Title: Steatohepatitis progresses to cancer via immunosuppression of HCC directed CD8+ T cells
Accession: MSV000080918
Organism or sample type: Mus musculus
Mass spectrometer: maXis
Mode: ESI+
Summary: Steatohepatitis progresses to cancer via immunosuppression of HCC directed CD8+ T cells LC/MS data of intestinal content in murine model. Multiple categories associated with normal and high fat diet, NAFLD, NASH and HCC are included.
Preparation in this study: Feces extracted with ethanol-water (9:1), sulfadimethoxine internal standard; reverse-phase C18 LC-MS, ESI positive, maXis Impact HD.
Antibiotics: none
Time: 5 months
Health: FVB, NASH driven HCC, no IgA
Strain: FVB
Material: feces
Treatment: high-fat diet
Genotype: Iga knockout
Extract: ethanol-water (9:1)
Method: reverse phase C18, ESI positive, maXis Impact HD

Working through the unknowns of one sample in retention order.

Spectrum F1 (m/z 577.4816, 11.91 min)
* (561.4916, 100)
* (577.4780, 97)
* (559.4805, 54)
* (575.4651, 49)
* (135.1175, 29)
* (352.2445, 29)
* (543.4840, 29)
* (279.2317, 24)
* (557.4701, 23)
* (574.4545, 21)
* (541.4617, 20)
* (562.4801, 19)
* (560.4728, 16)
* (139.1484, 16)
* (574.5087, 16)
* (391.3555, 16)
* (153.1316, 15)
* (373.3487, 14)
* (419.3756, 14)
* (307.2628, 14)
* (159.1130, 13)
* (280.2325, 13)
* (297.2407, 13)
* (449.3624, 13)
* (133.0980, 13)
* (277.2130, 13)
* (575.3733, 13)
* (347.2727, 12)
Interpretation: Composition C36H65O5+; not identified further. This scan alone may not settle the call.

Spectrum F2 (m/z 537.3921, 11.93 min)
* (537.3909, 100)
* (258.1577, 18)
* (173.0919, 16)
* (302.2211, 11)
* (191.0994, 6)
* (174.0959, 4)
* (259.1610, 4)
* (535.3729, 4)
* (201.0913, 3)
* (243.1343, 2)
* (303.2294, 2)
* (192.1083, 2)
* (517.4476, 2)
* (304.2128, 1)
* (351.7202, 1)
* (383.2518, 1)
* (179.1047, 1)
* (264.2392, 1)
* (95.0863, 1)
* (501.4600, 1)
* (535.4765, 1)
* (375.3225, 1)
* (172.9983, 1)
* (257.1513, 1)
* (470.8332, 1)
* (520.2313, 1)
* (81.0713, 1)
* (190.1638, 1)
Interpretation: Tentative composition C33H54NaO4+. Another ion of the same compound would help confirm this.
Annotated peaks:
173.0919: C10H14NaO+
201.0913: C13H13O2+
243.1343: C14H20NaO2+
258.1577: C15H23NaO2+•
383.2518: C23H36NaO3+ loss of C10H18O
537.3909: C33H54NaO4+ precursor

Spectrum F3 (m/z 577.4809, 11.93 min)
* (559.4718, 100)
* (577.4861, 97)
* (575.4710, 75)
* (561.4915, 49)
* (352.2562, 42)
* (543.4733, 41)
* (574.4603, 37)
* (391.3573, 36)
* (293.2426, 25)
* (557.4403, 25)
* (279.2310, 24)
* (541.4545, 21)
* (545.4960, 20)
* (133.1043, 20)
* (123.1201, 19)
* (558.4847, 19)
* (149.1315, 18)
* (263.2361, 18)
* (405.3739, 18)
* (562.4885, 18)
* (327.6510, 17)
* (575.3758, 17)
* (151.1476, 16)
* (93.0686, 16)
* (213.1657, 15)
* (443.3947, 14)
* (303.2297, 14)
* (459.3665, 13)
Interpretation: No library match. No confident formula. Neutral losses: H2O to 559.4718. Small ions: 151.1476 C11H19+, 149.1315 C11H17+.

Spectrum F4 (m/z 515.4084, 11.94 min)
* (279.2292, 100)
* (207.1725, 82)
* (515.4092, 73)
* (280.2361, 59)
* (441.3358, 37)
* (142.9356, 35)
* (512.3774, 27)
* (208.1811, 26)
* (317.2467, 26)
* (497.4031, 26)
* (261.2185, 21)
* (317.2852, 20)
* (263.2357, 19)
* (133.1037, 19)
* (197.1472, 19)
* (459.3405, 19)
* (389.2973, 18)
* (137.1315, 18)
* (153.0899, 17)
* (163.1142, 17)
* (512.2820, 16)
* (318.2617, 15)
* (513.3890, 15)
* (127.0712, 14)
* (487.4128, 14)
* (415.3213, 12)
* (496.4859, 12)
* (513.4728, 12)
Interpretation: Tentative composition C33H55O4+.

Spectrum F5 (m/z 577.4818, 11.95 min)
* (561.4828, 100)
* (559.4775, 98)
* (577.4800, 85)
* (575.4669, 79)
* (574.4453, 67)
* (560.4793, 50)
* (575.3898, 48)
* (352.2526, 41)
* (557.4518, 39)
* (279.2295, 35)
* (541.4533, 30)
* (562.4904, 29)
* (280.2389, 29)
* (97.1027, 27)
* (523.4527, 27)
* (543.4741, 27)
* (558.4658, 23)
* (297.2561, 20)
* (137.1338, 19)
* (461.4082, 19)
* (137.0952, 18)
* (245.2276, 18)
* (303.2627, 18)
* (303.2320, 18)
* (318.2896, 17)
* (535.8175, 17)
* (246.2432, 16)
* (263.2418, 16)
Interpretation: Tentative composition C36H65O5+.

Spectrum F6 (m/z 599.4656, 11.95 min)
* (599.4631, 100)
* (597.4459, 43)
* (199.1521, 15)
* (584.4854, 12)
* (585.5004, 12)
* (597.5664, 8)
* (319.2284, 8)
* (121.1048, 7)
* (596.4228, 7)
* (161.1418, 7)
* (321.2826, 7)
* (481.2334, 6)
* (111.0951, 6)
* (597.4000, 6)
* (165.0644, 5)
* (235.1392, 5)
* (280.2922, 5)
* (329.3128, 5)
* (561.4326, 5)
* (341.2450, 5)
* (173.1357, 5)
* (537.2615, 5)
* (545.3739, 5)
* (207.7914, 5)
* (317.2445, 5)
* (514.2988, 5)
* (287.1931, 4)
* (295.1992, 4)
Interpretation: Tentative composition C36H64NaO5+. Another ion of the same compound would help confirm this.

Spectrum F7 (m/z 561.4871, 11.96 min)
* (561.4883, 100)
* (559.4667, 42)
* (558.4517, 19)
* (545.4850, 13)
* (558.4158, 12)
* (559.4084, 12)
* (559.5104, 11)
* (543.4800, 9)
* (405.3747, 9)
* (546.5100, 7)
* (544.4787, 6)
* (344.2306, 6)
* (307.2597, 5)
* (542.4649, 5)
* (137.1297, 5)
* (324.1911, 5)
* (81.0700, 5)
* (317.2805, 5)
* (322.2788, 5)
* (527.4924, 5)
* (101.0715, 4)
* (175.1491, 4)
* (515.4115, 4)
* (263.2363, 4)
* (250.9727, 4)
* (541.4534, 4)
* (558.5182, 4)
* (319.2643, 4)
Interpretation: Tentative composition C36H65O4+. This scan alone may not settle the call.

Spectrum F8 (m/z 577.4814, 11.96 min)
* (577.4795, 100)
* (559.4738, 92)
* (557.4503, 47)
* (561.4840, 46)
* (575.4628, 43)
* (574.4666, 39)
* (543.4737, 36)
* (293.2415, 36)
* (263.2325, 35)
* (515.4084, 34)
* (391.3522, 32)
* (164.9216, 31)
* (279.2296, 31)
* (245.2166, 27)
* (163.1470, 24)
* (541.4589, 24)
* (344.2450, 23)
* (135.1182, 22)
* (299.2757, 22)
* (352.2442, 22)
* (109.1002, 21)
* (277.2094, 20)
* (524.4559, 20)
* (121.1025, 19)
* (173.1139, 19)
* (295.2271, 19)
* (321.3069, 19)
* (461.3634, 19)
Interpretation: Tentative composition C36H65O5+.

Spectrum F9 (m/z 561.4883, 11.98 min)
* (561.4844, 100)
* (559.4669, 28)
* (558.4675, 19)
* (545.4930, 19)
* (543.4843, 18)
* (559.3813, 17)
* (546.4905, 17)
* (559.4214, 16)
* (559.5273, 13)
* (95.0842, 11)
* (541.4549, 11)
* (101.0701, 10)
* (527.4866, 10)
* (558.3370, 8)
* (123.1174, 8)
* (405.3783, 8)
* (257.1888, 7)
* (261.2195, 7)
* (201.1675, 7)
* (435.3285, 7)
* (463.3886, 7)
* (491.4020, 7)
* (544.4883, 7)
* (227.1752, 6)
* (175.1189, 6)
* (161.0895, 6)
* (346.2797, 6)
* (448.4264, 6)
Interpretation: Tentative composition C36H65O4+. This scan alone may not settle the call.

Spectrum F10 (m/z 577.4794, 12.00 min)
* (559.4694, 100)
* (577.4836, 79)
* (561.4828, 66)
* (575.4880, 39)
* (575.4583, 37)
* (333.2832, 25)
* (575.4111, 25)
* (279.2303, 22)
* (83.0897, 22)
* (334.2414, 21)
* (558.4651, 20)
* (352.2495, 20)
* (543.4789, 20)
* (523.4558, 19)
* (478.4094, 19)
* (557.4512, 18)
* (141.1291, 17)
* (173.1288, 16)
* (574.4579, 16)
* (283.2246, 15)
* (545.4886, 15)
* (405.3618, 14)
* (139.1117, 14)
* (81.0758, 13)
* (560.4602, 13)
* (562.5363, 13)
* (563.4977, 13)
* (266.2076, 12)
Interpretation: Tentative composition C36H65O5+.

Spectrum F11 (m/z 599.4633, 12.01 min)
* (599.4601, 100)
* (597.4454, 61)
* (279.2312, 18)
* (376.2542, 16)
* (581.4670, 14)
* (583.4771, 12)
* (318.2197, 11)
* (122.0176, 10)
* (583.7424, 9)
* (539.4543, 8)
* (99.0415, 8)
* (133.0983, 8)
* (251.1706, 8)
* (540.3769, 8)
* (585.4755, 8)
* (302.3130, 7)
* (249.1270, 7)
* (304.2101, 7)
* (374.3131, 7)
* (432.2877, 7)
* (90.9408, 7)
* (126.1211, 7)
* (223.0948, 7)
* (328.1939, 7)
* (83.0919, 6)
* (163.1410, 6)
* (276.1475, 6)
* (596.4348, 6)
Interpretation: Tentative composition C36H64NaO5+. Another ion of the same compound would help confirm this.

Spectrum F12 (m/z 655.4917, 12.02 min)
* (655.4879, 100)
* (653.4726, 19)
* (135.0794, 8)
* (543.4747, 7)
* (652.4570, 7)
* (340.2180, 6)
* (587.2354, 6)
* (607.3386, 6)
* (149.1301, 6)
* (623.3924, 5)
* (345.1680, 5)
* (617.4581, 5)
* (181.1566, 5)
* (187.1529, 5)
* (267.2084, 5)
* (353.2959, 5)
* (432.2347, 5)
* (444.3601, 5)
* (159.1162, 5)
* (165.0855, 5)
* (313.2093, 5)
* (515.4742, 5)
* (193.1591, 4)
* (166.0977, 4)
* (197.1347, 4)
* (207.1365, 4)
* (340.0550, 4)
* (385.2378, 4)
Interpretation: Tentative composition C39H68NaO6+. Another ion of the same compound would help confirm this.

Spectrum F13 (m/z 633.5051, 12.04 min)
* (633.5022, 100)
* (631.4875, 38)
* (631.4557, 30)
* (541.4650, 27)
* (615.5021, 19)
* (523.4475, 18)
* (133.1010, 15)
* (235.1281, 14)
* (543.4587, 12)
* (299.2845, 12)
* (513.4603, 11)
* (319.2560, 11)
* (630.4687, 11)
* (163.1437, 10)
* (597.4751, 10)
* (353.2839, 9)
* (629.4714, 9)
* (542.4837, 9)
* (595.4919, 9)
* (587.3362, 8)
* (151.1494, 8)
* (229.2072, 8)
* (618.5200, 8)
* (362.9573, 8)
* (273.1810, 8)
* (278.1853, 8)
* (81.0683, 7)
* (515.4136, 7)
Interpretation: Composition C39H69O6+; not identified further.

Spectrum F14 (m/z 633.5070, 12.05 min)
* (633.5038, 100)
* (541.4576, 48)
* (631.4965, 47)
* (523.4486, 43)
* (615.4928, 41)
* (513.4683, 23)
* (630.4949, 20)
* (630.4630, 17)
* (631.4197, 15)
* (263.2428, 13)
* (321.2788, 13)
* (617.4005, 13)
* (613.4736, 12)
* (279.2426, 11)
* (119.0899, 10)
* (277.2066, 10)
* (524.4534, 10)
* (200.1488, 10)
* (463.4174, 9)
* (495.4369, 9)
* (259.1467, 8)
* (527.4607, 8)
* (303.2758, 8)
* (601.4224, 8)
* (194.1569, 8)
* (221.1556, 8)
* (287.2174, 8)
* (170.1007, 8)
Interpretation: Tentative composition C39H69O6+.

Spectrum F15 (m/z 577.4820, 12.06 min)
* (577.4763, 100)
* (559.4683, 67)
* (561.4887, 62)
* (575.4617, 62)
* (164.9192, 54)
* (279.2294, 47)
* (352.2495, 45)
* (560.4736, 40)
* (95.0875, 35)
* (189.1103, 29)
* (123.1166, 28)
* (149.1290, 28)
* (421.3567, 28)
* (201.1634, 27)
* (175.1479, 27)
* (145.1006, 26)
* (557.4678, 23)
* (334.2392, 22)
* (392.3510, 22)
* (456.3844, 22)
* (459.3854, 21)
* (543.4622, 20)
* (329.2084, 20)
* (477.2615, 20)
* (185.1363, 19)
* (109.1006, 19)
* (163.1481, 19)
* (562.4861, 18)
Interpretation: Tentative composition C36H65O5+. This scan alone may not settle the call.

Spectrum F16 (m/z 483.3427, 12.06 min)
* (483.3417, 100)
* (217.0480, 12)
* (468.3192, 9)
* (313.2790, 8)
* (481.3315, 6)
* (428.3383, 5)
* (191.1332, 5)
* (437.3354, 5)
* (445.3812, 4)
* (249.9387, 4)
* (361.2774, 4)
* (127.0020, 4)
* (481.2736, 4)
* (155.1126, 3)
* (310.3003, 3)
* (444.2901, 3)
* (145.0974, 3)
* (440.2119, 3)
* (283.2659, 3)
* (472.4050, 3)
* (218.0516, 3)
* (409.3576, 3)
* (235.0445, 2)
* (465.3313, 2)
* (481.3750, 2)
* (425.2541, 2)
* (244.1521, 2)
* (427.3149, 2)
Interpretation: Tentative composition C31H47O4+. This scan alone may not settle the call.

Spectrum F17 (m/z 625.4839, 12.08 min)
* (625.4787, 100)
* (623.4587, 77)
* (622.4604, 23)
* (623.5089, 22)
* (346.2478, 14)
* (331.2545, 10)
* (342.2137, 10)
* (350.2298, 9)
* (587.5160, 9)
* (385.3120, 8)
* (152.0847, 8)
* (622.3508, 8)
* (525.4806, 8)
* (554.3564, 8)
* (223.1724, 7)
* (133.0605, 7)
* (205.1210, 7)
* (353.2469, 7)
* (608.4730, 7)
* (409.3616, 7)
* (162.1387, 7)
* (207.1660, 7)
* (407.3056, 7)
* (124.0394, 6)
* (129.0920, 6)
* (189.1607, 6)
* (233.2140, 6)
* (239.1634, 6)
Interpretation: Tentative composition C40H65O5+. This scan alone may not settle the call.

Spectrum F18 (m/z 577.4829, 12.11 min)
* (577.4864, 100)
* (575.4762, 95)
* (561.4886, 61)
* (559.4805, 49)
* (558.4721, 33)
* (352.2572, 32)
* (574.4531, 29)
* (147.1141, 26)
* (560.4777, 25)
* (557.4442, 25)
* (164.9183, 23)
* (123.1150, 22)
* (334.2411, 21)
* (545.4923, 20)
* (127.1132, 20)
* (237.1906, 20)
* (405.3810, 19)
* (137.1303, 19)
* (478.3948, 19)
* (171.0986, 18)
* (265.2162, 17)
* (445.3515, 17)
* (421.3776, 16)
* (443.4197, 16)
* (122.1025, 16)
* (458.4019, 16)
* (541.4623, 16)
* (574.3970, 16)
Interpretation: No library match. No confident formula. Neutral losses: 2 H2O to 541.4623.

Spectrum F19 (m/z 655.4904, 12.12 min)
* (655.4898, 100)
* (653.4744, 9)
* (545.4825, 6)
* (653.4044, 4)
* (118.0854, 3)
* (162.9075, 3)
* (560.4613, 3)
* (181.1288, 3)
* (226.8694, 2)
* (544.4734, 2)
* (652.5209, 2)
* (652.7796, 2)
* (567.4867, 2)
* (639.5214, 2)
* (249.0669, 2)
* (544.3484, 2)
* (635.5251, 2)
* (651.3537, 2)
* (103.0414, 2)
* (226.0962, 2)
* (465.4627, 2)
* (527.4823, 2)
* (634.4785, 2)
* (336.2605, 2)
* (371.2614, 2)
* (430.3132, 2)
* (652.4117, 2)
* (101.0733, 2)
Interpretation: Tentative composition C39H68NaO6+. Another ion of the same compound would help confirm this.
